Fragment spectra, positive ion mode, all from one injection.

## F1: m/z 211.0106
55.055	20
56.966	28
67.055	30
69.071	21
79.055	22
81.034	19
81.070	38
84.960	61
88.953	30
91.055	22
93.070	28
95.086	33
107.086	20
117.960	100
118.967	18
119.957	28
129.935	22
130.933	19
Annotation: Likely inorganic or metal-containing ion. Confidence 0.80. Observed at 5.9 min.

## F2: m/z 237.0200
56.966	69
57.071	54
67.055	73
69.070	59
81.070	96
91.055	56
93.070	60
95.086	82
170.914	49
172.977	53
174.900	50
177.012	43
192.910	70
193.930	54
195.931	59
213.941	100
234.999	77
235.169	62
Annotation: Likely inorganic or metal-containing ion. This scan alone may not settle the call. Confidence 0.78. Observed at 5.9 min.

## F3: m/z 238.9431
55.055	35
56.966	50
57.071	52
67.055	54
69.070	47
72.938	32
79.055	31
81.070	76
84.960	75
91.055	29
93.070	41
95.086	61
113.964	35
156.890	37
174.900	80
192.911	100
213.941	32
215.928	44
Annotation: Unassigned. Observed at 5.9 min.

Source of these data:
Organism: Mus musculus
MS platform: Q Exactive
Sample metadata: latitude and longitude as deposited: 35.19 N, 97.44 W; extract: methanol-water (1:1); method: C8 column, positive mode, Q Exactive; material: heart slices
Project: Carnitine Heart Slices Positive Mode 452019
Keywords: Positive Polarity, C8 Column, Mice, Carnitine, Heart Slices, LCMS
